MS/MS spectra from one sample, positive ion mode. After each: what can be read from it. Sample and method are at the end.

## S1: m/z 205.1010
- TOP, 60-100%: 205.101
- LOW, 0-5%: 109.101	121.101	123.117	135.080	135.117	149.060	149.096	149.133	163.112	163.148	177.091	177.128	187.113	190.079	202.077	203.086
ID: Tentative composition C16H13+. This spectrum alone may not be enough to confirm it. RT = 14.9 min

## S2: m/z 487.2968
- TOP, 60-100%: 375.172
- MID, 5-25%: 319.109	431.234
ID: Tentatively CC(C)(C)c1cc2c(c(C(C)(C)C)c1)OP(=O)(O)Oc1c(cc(C(C)(C)C)cc1C(C)(C)C)C2 (C29H43O4P, [M+H]+). Likely class: Organic phosphoric acids and derivatives. RT = 14.9 min.
Possible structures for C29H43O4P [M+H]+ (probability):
  CC(C)(C)c1cc2c(c(C(C)(C)C)c1)OP(=O)(O)Oc1c(cc(C(C)(C)C)cc1C(C)(C)C)C2 (0.53)
  CC(C)(C)c1ccc2c(C(C)(C)C)c1Cc1c(C(C)(C)C)ccc(c1C(C)(C)C)OP(=O)(O)O2 (0.04)
  COP1(=O)Oc2c(cc(C(C)(C)C)cc2C(C)(C)C)-c2cc(C(C)(C)C)cc(C(C)(C)C)c2O1 (0.04)
  CC(C)(C)c1cc2c(c(C(C)(C)C)c1)Cc1c(cc(C(C)(C)C)cc1C(C)(C)C)OP(=O)(O)O2 (0.04)
  something else (0.35)
Peak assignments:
  431.234 C25H36O4P+
  375.172 C21H28O4P+
  319.109 C17H20O4P+

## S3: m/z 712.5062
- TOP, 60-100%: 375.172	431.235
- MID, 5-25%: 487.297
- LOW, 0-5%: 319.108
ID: Ranked ion formulas (unconfirmed): C43H71NO5P+, score 0.33. RT = 15.0 min

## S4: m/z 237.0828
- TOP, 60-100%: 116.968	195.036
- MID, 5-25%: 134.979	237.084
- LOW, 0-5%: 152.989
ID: Likely calcium adduct ion: CaC8H21O3S+. RT = 15.0 min

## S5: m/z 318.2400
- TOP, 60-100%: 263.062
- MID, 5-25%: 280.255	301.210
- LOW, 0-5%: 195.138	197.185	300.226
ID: Ion formula C18H33NNaO2+; adduct and structure open. This ion alone may not settle the call. Much of the strong signal is not assigned to this ion. RT = 15.1 min

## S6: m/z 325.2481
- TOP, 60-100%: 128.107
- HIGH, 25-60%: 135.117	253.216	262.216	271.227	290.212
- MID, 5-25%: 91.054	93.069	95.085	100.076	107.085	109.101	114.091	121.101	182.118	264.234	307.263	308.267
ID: Tentative composition C18H33N2O3+. A better scan would help confirm this. RT = 15.2 min.
Peak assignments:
  290.212 C18H28NO2+
  271.227 C16H31O3+
  262.216 C17H28NO+
  253.216 C16H29O2+
  182.118 C10H16NO2+
  135.117 C10H15+
  128.107 C7H14NO+
  121.101 C9H13+
  114.091 C6H12NO+
  109.101 C8H13+
  107.085 C8H11+
  100.076 C5H10NO+
  95.085 C7H11+
  93.069 C7H9+
  91.054 C7H7+

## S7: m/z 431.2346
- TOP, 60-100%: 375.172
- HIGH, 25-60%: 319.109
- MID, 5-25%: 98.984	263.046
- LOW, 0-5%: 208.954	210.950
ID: Ranked ion formulas (unconfirmed): C25H36O4P+, score 0.29. Neutral losses: C4H8 to 375.172. RT = 15.2 min

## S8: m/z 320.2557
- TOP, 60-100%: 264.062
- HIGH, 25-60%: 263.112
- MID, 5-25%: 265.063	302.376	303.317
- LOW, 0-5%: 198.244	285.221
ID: Ion formula C18H35NNaO2+; adduct and structure open. This ion alone may not settle the call. RT = 15.4 min

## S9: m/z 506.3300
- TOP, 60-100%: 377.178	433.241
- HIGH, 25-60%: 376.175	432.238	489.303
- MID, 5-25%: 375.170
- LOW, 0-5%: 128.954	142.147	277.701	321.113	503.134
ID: Ranked ion formulas (unconfirmed): C29H48NO4S+, score 0.38. Neutral losses: NH3 to 489.303. RT = 15.4 min

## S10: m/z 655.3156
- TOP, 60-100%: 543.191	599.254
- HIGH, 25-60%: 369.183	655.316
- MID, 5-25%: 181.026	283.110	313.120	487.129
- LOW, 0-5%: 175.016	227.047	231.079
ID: Ranked ion formulas (unconfirmed): C33H53O9P2+, score 0.29. Neutral losses: C4H8 to 599.254. RT = 15.5 min

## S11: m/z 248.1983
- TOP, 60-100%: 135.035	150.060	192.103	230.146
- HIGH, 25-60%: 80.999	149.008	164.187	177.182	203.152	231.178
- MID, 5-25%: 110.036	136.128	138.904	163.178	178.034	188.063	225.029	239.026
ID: Ion formula C14H27NNaO+; adduct and structure open. This ion alone may not settle the call. Much of the strong signal is not assigned to this ion. RT = 15.5 min

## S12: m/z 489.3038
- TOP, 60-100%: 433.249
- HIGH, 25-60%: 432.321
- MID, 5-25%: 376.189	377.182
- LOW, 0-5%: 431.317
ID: Tentative composition C29H44O4P+. The selected precursor is its M+2 isotope peak. RT = 15.6 min

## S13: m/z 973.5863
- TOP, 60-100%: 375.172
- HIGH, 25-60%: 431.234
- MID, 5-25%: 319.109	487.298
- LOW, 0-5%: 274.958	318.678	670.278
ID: Tentative composition C58H87O8P2+. RT = 15.6 min.
Possible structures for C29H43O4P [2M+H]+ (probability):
  CC(C)(C)c1cc2c(c(C(C)(C)C)c1)OP(=O)(O)Oc1c(cc(C(C)(C)C)cc1C(C)(C)C)C2 (0.30)
  something else (0.70)
Peak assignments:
  431.234 C25H36O4P+
  375.172 C21H28O4P+
  319.109 C17H20O4P+

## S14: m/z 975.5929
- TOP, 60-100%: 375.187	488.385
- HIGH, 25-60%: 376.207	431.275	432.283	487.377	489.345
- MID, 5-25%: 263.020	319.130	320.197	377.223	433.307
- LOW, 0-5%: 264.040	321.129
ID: Tentative composition C58H87O8P2+. The selected precursor is its M+2 isotope peak. RT = 15.7 min

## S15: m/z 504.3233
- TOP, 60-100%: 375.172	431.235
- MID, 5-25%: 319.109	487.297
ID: Tentative composition C29H47NO4P+. RT = 15.7 min.
Possible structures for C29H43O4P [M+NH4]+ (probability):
  CC(C)(C)c1cc2c(c(C(C)(C)C)c1)OP(=O)(O)Oc1c(cc(C(C)(C)C)cc1C(C)(C)C)C2 (0.47)
  something else (0.53)
Peak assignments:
  487.297 C29H44O4P+
  431.235 C25H36O4P+
  375.172 C21H28O4P+
  319.109 C17H20O4P+

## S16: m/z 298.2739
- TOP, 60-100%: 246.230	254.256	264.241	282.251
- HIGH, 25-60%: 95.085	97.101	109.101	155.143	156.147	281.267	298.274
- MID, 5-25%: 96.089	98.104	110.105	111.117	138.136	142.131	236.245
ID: Tentative composition C18H36NO2+. Much of the strong signal is not assigned to this ion. RT = 15.9 min

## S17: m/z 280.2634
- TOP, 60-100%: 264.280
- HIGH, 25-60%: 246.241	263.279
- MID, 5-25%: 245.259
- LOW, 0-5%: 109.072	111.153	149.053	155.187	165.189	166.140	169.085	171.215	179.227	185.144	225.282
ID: Tentative composition C18H34NO+. Much of the strong signal is not assigned to this ion. RT = 15.9 min

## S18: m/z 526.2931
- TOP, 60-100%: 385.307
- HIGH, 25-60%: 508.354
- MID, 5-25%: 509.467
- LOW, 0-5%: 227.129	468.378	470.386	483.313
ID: Ion formula C27H45NO7P+; adduct and structure open. A better scan would help confirm this. RT = 16.0 min

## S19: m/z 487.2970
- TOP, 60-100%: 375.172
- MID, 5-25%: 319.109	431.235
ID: Tentatively CC(C)(C)c1cc2c(c(C(C)(C)C)c1)OP(=O)(O)Oc1c(cc(C(C)(C)C)cc1C(C)(C)C)C2 (C29H43O4P, [M+H]+). Likely class: Organic phosphoric acids and derivatives. RT = 16.0 min.
Possible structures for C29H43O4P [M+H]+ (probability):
  CC(C)(C)c1cc2c(c(C(C)(C)C)c1)OP(=O)(O)Oc1c(cc(C(C)(C)C)cc1C(C)(C)C)C2 (0.54)
  CC(C)(C)c1ccc2c(C(C)(C)C)c1Cc1c(C(C)(C)C)ccc(c1C(C)(C)C)OP(=O)(O)O2 (0.04)
  COP1(=O)Oc2c(cc(C(C)(C)C)cc2C(C)(C)C)-c2cc(C(C)(C)C)cc(C(C)(C)C)c2O1 (0.04)
  CC(C)(C)c1cc2c(c(C(C)(C)C)c1)Cc1c(cc(C(C)(C)C)cc1C(C)(C)C)OP(=O)(O)O2 (0.04)
  something else (0.34)
Peak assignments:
  431.235 C25H36O4P+
  375.172 C21H28O4P+
  319.109 C17H20O4P+

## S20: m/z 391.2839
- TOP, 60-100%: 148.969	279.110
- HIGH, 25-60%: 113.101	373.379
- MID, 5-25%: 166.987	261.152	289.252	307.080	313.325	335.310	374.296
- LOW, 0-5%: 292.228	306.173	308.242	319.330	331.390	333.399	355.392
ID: Tentative composition C24H39O4+. Much of the strong signal is not assigned to this ion. RT = 16.1 min

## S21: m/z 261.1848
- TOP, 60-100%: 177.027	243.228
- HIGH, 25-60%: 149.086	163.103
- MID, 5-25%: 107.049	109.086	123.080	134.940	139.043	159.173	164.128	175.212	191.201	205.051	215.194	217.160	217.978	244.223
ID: Tentative composition C17H25O2+. A better scan would help confirm this. Much of the strong signal is not assigned to this ion. RT = 16.2 min

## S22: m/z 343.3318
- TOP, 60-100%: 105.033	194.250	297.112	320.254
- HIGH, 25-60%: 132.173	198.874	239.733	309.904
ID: Tentative composition C20H43N2O2+. RT = 16.2 min

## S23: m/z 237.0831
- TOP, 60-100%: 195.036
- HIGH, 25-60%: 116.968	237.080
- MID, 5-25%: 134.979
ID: Likely calcium adduct ion: CaC8H21O3S+. RT = 16.2 min

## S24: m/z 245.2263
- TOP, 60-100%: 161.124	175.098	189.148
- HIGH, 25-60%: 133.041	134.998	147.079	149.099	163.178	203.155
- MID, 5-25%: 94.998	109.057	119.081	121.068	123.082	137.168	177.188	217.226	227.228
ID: Ion formula C18H29+; adduct and structure open. A better scan would help confirm this. Much of the strong signal is not assigned to this ion. RT = 16.3 min

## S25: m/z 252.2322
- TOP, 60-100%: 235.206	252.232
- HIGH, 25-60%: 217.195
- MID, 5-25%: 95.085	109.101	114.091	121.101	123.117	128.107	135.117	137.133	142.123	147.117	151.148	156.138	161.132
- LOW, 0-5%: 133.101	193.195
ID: Ion C16H30NO+, likely [M+H]+ of C16H29NO; structure open. Likely class: Fatty Acyls. RT = 16.3 min.
Peak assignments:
  252.232 C16H30NO+ (precursor)
  235.206 C16H27O+
  217.195 C16H25+
  193.195 C14H25+
  156.138 C9H18NO+
  151.148 C11H19+
  142.123 C8H16NO+
  137.133 C10H17+
  135.117 C10H15+
  133.101 C10H13+
  128.107 C7H14NO+
  123.117 C9H15+
  121.101 C9H13+
  114.091 C6H12NO+
  109.101 C8H13+
  95.085 C7H11+

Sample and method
Organism or sample type: Homo sapiens
Instrument: LTQ Orbitrap Velos
Study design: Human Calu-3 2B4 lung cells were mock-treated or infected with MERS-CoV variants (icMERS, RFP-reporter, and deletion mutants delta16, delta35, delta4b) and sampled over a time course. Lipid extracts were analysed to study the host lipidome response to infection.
Time: 12 hours
Material: Calu-3 2B4 cells
Method: lipidomics, positive mode
Treatment: icMERS-CoV infection
Data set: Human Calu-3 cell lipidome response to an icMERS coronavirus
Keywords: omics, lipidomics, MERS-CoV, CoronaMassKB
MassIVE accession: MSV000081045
